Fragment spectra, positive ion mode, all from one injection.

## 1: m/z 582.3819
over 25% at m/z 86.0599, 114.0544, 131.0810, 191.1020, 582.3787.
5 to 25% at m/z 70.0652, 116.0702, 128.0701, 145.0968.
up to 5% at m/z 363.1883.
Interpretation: Small ions: 145.0968 C6H13N2O2+, 131.0810 C5H11N2O2+, 116.0702 C5H10NO2+, 114.0544 C5H8NO2+, 86.0599 C4H8NO+, 70.0652 C4H8N+. Formula: undetermined. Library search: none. Observed at 12.9 min.

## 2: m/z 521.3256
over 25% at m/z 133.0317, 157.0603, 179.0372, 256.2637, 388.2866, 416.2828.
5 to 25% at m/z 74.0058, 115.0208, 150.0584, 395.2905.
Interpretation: C25H49N2O7S+; most likely C25H48N2O7S as [M+H]+. No structure assigned. (p = 0.87). Observed at 13.0 min.
Structure candidates for C25H48N2O7S [M+H]+, most likely first: 0.48 CCCCCCCCCCCCCCCC(=O)NC(CSCC(O)CO)C(=O)NC(CO)C(=O)O; 0.07 CCCCCCCCCCCCCCCC(=O)OC(CO)CSCC(N)C(=O)NC(CO)C(=O)O; 0.06 CCCCCCCCCCCCCCCC(=O)OCC(O)CSCC(N)C(=O)NC(CO)C(=O)O; 0.39 not listed
Annotated peaks: 416.2828 C22H42NO4S+; 395.2905 C22H39N2O4+; 256.2637 C16H34NO+; 179.0372 C6H11O4S+; 157.0603 C6H9N2O3+; 150.0584 C5H12NO2S+; 133.0317 C5H9O2S+; 115.0208 C5H7OS+; 74.0058 C2H4NS+

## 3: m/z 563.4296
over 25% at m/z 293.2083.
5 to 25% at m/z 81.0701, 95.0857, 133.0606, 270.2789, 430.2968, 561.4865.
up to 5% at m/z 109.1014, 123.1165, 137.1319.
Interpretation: Small ions: 95.0857 C7H11+, 81.0701 C6H9+. Formula: undetermined. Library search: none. Observed at 13.3 min.

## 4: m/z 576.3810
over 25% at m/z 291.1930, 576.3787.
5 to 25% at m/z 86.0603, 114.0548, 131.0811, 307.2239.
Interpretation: Small ions: 131.0811 C5H11N2O2+, 114.0548 C5H8NO2+, 86.0603 C4H8NO+. Formula: undetermined. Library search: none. Observed at 13.8 min.

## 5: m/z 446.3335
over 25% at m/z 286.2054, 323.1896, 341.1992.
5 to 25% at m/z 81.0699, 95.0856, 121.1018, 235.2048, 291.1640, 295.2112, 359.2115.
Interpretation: Small ions: 121.1018 C9H13+, 95.0856 C7H11+, 81.0699 C6H9+. Formula: undetermined. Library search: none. Observed at 13.9 min.

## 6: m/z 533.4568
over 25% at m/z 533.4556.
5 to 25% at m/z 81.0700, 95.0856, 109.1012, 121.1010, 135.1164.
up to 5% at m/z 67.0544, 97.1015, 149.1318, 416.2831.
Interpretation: Tentative composition C34H61O4+. (p = 0.61). Observed at 13.2 min.
Annotated peaks: 533.4556 C34H61O4+ (precursor); 149.1318 C11H17+; 135.1164 C10H15+; 121.1010 C9H13+; 109.1012 C8H13+; 97.1015 C7H13+; 95.0856 C7H11+; 81.0700 C6H9+; 67.0544 C5H7+

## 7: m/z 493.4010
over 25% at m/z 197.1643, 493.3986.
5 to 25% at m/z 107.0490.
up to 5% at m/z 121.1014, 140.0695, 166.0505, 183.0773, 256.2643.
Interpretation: Candidate ion formulas, none certain: C29H53N2O4+ (100% of fragment height). If right, neutral C29H52N2O4, [M+H]+. If C29H53N2O4+: assigned ions: 197.1643 C11H21N2O+, 107.0490 C7H7O+. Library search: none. Observed at 13.3 min.

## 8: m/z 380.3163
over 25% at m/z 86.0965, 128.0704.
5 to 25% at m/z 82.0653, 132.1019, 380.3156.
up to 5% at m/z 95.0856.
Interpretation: C23H42NO3+; most likely C23H41NO3 as [M+H]+. No structure assigned. (p = 0.90). Observed at 13.1 min.
Annotated peaks: 380.3156 C23H42NO3+ (precursor); 132.1019 C6H14NO2+; 128.0704 C6H10NO2+; 86.0965 C5H12N+; 82.0653 C5H8N+

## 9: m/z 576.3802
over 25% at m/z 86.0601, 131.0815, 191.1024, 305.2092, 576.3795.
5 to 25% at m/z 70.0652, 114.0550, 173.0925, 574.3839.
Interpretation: Small ions: 131.0815 C5H11N2O2+, 114.0550 C5H8NO2+, 86.0601 C4H8NO+, 70.0652 C4H8N+. Candidate ion formulas, none certain: C35H50N3O4+ (92% of fragment height). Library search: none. Observed at 13.0 min.

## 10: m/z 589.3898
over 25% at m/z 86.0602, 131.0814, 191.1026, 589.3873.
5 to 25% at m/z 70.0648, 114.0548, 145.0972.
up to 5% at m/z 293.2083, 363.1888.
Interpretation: Small ions: 131.0814 C5H11N2O2+, 114.0548 C5H8NO2+, 86.0602 C4H8NO+, 70.0648 C4H8N+. Formula: undetermined. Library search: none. Observed at 13.4 min.

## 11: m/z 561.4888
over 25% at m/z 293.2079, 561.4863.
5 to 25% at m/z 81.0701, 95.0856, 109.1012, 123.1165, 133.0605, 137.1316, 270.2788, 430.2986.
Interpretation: Tentative composition C36H65O4+. This spectrum alone may not be enough to confirm it. Much of the strong signal is not assigned to this ion. Observed at 13.3 min.

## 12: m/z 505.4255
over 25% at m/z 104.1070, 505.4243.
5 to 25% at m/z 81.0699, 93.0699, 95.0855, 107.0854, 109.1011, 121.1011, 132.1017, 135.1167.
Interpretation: Tentative composition C32H57O4+. (p = 0.74). Observed at 13.3 min.
Annotated peaks: 505.4243 C32H57O4+ (precursor); 135.1167 C10H15+; 121.1011 C9H13+; 109.1011 C8H13+; 107.0854 C8H11+; 95.0855 C7H11+; 93.0699 C7H9+; 81.0699 C6H9+

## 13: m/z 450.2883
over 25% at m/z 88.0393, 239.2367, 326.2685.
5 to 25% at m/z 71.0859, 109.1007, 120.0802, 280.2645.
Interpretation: Tentative composition C22H44NO6S+. (p = 0.70). Observed at 12.7 min.
Annotated peaks: 326.2685 C19H36NO3+; 280.2645 C18H34NO+; 239.2367 C16H31O+; 120.0802 C8H10N+; 109.1007 C8H13+; 88.0393 C3H6NO2+; 71.0859 C5H11+

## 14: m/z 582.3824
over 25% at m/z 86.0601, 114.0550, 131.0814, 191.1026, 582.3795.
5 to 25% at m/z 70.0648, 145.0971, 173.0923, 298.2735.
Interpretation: Small ions: 145.0971 C6H13N2O2+, 131.0814 C5H11N2O2+, 114.0550 C5H8NO2+, 86.0601 C4H8NO+, 70.0648 C4H8N+. Formula: undetermined. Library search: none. Observed at 13.5 min.

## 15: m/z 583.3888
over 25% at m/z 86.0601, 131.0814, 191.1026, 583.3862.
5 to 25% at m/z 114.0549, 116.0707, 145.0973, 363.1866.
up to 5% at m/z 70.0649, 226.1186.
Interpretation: Small ions: 131.0814 C5H11N2O2+, 116.0707 C5H10NO2+, 114.0549 C5H8NO2+, 86.0601 C4H8NO+, 70.0649 C4H8N+. Formula: undetermined. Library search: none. Observed at 13.6 min.

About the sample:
Organism or sample type: Pseudoalteromonas
Acquired on: impact II
Sample: medium: agar; strain: DL2-H1; extract: Wet
Dataset: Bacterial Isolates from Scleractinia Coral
